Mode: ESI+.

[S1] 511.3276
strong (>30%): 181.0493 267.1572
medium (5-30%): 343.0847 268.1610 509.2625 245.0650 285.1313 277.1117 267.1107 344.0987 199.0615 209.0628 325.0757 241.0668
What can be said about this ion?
Ion formula probably C26H48NaO8+. A better scan would help confirm this. (p = 0.84). Elutes at 179 s.
Peaks: 181.0493 C9H9O4+; 199.0615 C9H11O5+

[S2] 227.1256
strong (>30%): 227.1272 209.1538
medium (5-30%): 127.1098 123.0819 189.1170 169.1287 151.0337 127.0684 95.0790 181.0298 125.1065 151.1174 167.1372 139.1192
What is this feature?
Ion formula probably C12H19O4+. A better scan would help confirm this. Elutes at 180 s.

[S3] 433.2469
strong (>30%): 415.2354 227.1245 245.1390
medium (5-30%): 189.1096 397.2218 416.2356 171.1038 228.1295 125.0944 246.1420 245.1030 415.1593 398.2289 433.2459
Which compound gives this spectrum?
Ion formula probably C21H37O9+. Elutes at 259 s.
Peaks: 125.0944 C8H13O+; 245.1030 C11H17O6+; 245.1390 C12H21O5+; 397.2218 C21H33O7+; 415.2354 C21H35O8+; 433.2459 C21H37O9+ (precursor)

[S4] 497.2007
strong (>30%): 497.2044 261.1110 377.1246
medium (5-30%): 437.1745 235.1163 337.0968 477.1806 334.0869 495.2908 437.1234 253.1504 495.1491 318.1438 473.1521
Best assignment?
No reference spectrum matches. No formula scored well. Elutes at 261 s.

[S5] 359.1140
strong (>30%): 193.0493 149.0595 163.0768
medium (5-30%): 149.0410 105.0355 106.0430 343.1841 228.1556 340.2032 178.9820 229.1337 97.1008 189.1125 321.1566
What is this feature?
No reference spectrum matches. No formula scored well. By mass alone: 97.1008 C7H13+. Elutes at 276 s.

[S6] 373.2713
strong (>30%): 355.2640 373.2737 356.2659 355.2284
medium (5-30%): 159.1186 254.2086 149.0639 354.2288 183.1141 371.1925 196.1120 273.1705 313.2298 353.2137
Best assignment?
Ion formula probably C24H37O3+. Elutes at 278 s.

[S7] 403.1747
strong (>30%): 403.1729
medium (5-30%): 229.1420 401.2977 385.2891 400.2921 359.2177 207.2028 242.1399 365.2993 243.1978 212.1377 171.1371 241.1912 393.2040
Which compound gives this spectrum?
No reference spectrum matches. No formula scored well. Elutes at 301 s.

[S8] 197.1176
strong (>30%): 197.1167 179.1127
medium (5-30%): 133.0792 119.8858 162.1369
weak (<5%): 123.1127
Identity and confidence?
Ion formula C11H17O3+; adduct and structure open. A better scan would help confirm this. Elutes at 306 s.

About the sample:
Source given for the study: environmental samples
Instrument: maXis
Study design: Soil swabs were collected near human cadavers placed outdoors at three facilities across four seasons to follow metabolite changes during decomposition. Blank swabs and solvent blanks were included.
Run details: setting: temperate forest facility; treatment: cadaver decomposition; material: soil swab near human cadaver; method: reverse phase C18, positive ESI, maXis II
Dataset: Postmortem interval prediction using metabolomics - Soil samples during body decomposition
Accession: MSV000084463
